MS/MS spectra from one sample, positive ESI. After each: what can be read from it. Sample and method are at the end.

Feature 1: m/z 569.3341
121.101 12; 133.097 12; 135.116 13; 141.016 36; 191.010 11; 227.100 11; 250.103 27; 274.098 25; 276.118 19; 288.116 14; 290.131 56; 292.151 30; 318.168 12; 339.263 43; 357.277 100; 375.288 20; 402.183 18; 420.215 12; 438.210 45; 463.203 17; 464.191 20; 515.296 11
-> By mass alone: 121.101 C9H13+. Elutes at 289 s.

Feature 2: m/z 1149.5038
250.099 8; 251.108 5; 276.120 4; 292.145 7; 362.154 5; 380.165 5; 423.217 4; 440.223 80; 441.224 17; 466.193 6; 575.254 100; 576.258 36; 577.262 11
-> Best ion formula, uncertain: C66H71F2N4O12+. Some main peaks are unassigned, so the spectrum may be mixed. Elutes at 275 s.

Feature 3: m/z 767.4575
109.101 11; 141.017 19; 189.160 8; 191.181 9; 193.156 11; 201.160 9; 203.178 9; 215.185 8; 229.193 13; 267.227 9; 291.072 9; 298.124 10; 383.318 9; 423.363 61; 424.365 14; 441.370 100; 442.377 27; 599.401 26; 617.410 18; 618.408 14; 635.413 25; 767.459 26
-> Tentatively Soyasaponin IV, CC1(C)CC(O)C2(C)CCC3(C)C(=CCC4C5(C)CCC(OC6OC(C(=O)O)C(O)C(O)C6OC6OCC(O)C(O)C6O)C(C)(CO)C5CCC43C)C2C1 or a related isomer (C41H66O13, [M+H]+). Estimated probability 0.54. Elutes at 299 s.
Ranked candidates for C41H66O13 [M+H]+: Soyasaponin IV, CC1(C)CC(O)C2(C)CCC3(C)C(=CCC4C5(C)CCC(OC6OC(C(=O)O)C(O)C(O)C6OC6OCC(O)C(O)C6O)C(C)(CO)C5CCC43C)C2C1, p=15% | none of these, p=85%
Fragment ions: 109.101 = C8H13+ | 141.017 = C6H5O4+ | 229.193 = C17H25+ | 291.072 = C11H15O9+ | 423.363 = C30H47O+ | 441.370 = C30H49O2+ | 442.377 = C30H50O2+• | 599.401 = C29H59O12+ | 617.410 = C29H61O13+ | 618.408 = C36H58O8+• | 635.413 = C36H59O9+ | 767.459 = C41H67O13+ precursor

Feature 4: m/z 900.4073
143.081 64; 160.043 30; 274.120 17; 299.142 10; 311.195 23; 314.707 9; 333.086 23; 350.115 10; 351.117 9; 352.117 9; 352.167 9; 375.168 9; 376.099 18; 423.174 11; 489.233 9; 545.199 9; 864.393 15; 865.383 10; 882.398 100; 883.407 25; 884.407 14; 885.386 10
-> Losses from the precursor: H2O to 882.398. By mass alone: 143.081 C6H11N2O2+. Elutes at 287 s.

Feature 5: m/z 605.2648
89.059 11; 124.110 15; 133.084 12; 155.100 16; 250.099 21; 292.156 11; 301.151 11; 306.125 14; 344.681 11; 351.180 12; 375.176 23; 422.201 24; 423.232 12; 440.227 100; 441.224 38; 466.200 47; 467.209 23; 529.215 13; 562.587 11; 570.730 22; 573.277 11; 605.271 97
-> By mass alone: 89.059 C4H9O2+. Elutes at 279 s.

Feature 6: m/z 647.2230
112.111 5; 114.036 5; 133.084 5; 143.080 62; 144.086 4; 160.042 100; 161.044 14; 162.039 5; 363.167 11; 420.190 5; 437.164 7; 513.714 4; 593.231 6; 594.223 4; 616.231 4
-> By mass alone: 143.080 C6H11N2O2+, 112.111 C7H14N+. Elutes at 277 s.

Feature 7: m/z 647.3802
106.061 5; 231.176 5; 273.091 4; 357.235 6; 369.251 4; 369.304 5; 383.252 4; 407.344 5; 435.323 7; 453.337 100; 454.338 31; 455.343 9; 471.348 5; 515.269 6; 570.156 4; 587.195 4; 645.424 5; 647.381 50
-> Ion C36H55O10+, likely [M+H]+ of C36H54O10; structure open. Estimated probability 0.82. Elutes at 312 s.
Ranked candidates for C36H54O10 [M+H]+: CC1(C(=O)O)CCC2(C)CCC3(C)C(=CC(=O)C4C5(C)CCC(OC6OC(C(=O)O)C(O)C(O)C6O)C(C)(C)C5CCC43C)C2C1, p=15% | none of these, p=85%
Fragment ions: 273.091 = C19H13O2+ | 435.323 = C30H43O2+ | 453.337 = C30H45O3+ | 471.348 = C30H47O4+ | 647.381 = C36H55O10+ precursor

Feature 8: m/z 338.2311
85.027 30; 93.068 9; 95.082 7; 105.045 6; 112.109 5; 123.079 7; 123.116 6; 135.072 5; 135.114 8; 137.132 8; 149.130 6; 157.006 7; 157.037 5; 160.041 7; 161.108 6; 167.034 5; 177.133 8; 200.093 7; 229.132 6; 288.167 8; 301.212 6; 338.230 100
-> By mass alone: 137.132 C10H17+, 123.116 C9H15+. Elutes at 264 s.

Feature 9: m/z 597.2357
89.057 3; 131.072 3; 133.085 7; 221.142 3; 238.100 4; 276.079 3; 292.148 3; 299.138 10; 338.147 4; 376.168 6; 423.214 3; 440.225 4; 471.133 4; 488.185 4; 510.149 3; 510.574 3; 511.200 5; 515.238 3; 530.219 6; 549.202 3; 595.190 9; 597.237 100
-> Tentatively para-Hydroxyatorvastatin, CC(C)c1c(C(=O)Nc2ccc(O)cc2)c(-c2ccccc2)c(-c2ccc(F)cc2)n1CCC(O)CC(O)CC(=O)O or a related isomer (C33H35FN2O6, [M+Na]+). This ion alone may not settle the call. Estimated probability 0.63. Elutes at 275 s.
Fragment ions: 131.072 = C9H9N+• | 221.142 = C11H19FN2Na+ | 238.100 = C14H14FNNa+ | 597.237 = C33H35FN2NaO6+ precursor

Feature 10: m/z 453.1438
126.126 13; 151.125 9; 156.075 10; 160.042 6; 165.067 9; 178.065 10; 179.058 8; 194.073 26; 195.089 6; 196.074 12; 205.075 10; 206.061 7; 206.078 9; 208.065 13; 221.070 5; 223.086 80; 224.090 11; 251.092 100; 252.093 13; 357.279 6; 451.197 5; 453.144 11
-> Tentatively CCCCc1nc(Cl)c(C(=O)O)n1Cc1ccc(-c2ccc(O)cc2-c2nn[nH]n2)cc1 or a related isomer (C22H21ClN6O3, [M+H]+). Class: Benzene and substituted derivatives. Estimated probability 0.52. Elutes at 262 s.
Ranked candidates for C22H21ClN6O3 [M+H]+: CCCCc1nc(Cl)c(C(=O)O)n1Cc1ccc(-c2ccccc2-c2nn[nH]n2)c(O)c1 (in silico), p=9% | CCCCc1nc(Cl)c(C(=O)O)n1Cc1ccc(-c2ccc(O)cc2-c2nn[nH]n2)cc1, p=8% | CCCCc1nc(Cl)c(C(=O)O)n1Cc1ccc(-c2cc(O)ccc2-c2nn[nH]n2)cc1 (in silico), p=4% | none of these, p=79%
Fragment ions: 165.067 = C7H14ClO2+ | 178.065 = C13H8N+ | 179.058 = C6H12ClN2O2+ | 194.073 = C11H13ClN+ | 205.075 = C14H9N2+ | 208.065 = C12H13ClO+• | 221.070 = C14H9N2O+ | 223.086 = C14H11N2O+ | 453.144 = C22H22ClN6O3+ precursor

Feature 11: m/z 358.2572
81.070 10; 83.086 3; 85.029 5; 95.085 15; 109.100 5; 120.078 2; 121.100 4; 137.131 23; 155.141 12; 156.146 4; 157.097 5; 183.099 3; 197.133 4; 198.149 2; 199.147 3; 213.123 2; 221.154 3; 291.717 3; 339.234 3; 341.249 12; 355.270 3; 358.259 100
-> By mass alone: 121.100 C9H13+, 95.085 C7H11+, 85.029 C4H5O2+, 83.086 C6H11+, 81.070 C6H9+. Elutes at 266 s.

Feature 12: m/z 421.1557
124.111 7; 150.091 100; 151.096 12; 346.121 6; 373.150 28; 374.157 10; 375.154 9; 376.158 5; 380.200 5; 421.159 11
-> Losses from the precursor: CH4S to 373.150. Candidate ion formulas, none certain: C21H23F2N2O5+ (score 0.08, explains 64%). Elutes at 291 s.

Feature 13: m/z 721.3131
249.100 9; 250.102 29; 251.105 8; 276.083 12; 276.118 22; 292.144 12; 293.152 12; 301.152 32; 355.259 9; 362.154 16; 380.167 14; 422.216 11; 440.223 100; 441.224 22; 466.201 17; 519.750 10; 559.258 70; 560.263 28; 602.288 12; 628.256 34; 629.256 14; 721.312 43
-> Best ion formula, uncertain: C39H46FN2O10+. Class: Pyrroles. Estimated probability 0.62. Elutes at 285 s.
Ranked candidates for C39H45FN2O10 [M+H]+: CC(C)c1c(C(=O)Nc2ccccc2)c(-c2ccccc2)c(-c2ccc(F)cc2)n1CCC(CC(O)CC(=O)O)OC1OC(CO)C(O)C(O)C1O (in silico), p=10% | CC(C)c1c(C(=O)Nc2ccccc2)c(-c2ccccc2)c(-c2ccc(F)cc2)n1CCC(O)CC(O)CC(=O)OC1OC(CO)C(O)C(O)C1O (in silico), p=3% | none of these, p=87%
Fragment ions: 250.102 = C17H13FN+ | 276.083 = C18H11FNO+ | 276.118 = C19H15FN+ | 602.288 = C36H41FNO6+ | 629.256 = C37H38FO8+ | 721.312 = C39H46FN2O10+ precursor

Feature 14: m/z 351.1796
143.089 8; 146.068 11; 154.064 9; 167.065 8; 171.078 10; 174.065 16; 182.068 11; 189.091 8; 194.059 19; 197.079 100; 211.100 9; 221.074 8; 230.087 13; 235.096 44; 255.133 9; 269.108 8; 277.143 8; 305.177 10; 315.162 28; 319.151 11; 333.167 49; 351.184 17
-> Best ion formula, uncertain: C19H27O6+. Some main peaks are unassigned, so the spectrum may be mixed. Elutes at 312 s.

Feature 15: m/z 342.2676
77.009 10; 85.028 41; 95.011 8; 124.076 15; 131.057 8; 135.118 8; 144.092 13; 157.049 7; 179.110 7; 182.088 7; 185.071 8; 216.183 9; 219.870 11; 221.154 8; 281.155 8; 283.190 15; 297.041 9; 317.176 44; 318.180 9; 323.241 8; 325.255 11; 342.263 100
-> By mass alone: 124.076 C7H10NO+, 85.028 C4H5O2+. Elutes at 308 s.

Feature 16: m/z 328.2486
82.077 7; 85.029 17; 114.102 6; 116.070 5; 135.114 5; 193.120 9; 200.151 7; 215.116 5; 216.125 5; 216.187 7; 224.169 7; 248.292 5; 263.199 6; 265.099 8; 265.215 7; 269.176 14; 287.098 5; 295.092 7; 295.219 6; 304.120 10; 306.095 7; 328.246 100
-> Best ion formula, uncertain: C18H34NO4+. A better scan would help confirm this. Elutes at 288 s.

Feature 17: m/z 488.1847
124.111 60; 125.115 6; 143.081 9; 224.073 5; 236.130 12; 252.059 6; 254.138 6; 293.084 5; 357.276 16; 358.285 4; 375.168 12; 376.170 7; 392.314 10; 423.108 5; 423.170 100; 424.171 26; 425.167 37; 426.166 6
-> By mass alone: 143.081 C6H11N2O2+, 124.111 C8H14N+. Elutes at 269 s.

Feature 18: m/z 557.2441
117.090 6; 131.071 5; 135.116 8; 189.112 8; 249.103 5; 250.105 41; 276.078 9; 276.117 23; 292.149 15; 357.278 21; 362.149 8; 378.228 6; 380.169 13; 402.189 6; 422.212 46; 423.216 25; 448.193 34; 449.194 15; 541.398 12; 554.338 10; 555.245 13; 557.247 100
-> Ion C33H34FN2O5+, likely [M+H]+ of C33H33FN2O5; structure open. Class: Pyrroles. Estimated probability 0.85. Elutes at 291 s.
Ranked candidates for C33H33FN2O5 [M+H]+: O-Hydroxyatorvastatin lactone, CC(C)c1c(C(=O)Nc2ccccc2O)c(-c2ccccc2)c(-c2ccc(F)cc2)n1CCC1CC(O)CC(=O)O1, p=19% | P-Hydroxyatorvastatin lactone, CC(C)c1c(C(=O)Nc2ccc(O)cc2)c(-c2ccccc2)c(-c2ccc(F)cc2)n1CCC1CC(O)CC(=O)O1, p=7% | none of these, p=74%
Fragment ions: 135.116 = C10H15+ | 189.112 = C9H17O4+ | 276.117 = C19H15FN+ | 292.149 = C20H19FN+ | 362.149 = C23H22O4+• | 380.169 = C26H21FN2+• | 423.216 = C26H31O5+ | 448.193 = C27H27FNO4+ | 557.247 = C33H34FN2O5+ precursor

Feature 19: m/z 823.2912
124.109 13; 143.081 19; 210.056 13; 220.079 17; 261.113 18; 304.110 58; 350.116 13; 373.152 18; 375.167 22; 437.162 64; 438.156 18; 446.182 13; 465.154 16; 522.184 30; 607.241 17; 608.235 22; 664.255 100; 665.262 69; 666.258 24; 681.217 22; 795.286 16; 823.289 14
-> By mass alone: 143.081 C6H11N2O2+. Elutes at 266 s.

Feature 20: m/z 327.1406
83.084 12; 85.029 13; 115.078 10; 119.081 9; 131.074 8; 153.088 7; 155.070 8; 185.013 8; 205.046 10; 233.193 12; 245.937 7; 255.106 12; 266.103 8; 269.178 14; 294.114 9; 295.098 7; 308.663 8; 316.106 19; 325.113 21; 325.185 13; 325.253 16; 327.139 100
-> Best ion formula, uncertain: C14H24NaO7+. This ion alone may not settle the call. Elutes at 279 s.

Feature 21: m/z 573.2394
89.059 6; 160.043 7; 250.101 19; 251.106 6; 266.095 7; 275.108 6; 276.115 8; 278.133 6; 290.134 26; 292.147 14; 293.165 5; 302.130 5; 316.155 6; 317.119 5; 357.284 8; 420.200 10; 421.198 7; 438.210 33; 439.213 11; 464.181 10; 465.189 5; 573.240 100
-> Best ion formula, uncertain: C33H34FN2O6+. A better scan would help confirm this. Estimated probability 0.77. Elutes at 290 s.
Fragment ions: 160.043 = C9H5FN2+• | 250.101 = C17H13FN+ | 275.108 = C16H16FO3+ | 278.133 = C19H17FN+ | 290.134 = C20H17FN+ | 292.147 = C20H19FN+ | 420.200 = C29H25FN2+• | 421.198 = C26H29O5+ | 573.240 = C33H34FN2O6+ precursor

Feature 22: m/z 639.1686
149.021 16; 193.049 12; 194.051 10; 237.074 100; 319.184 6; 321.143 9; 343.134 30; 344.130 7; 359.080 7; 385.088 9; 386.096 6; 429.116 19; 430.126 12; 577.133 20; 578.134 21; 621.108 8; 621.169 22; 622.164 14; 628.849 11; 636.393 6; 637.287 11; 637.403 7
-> Best ion formula, uncertain: C32H31O14+. Estimated probability 0.65. Elutes at 310 s.
Ranked candidates for C32H30O14 [M+H]+: O=C(OCCO)c1ccc(C(=O)OCCOC(=O)c2ccc(C(=O)OCCOC(=O)c3ccc(C(=O)OCCO)cc3)cc2)cc1, p=48% | O=C(OCCO)c1cccc(C(=O)OCCOC(=O)c2ccc(C(=O)OCCOC(=O)c3cccc(C(=O)OCCO)c3)cc2)c1, p=5% | none of these, p=47%
Fragment ions: 193.049 = C10H9O4+ | 237.074 = C12H13O5+ | 343.134 = C23H19O3+ | 359.080 = C11H19O13+ | 429.116 = C22H21O9+ | 430.126 = C22H22O9+• | 577.133 = C30H25O12+ | 622.164 = C32H30O13+•

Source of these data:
Organism: Homo sapiens
Mass spectrometer: maXis
Study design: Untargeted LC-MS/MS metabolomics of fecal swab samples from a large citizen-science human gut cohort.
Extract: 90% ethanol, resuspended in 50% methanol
Clinical group: unhealthy (not otherwise specified)
Material: feces
Project: AmericanGut3K dataset
Keywords: Fecal
